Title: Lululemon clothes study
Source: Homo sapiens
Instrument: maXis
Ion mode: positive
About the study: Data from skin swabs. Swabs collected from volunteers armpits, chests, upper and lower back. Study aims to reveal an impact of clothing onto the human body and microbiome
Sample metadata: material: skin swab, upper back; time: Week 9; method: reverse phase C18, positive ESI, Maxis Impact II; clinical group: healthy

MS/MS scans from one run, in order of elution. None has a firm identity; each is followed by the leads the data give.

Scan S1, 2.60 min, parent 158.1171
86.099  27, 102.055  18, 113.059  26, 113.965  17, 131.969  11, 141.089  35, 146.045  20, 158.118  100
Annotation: Assigned ions: 141.089 C8H13O2+, 113.059 C6H9O2+, 102.055 C4H8NO2+. Best ion formula, uncertain: C8H16NO2+. (p = 0.67)

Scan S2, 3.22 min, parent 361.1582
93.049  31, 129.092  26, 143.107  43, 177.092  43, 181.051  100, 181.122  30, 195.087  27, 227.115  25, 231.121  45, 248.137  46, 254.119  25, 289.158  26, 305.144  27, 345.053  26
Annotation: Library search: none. Tentative formulas, best first: C19H25N2O3S+ 0.40.

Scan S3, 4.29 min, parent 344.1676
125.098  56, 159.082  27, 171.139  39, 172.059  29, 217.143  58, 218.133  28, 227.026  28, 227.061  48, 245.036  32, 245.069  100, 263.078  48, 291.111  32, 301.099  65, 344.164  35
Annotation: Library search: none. Formula: undetermined.

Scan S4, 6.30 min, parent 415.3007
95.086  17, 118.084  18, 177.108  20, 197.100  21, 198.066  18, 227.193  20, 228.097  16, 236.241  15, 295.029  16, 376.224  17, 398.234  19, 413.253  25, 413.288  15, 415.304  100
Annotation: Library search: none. Formula: undetermined. Small ions: 95.086 C7H11+.

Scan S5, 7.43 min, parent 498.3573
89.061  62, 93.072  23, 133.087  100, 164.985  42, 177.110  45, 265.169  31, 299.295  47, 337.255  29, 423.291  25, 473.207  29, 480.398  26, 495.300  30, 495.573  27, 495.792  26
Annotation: Main product ions: 299.295 C19H39O2+, 93.072 C7H9+. Tentatively CCCCCCCCC=CCCCCCCCCOCCOCCOCCOP(=O)(O)O or a related isomer (C24H49O7P, [M+NH4]+).

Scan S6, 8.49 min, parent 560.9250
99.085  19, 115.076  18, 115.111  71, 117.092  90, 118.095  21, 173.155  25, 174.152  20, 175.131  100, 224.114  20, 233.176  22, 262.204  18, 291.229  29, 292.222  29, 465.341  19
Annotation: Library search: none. Formula: undetermined.
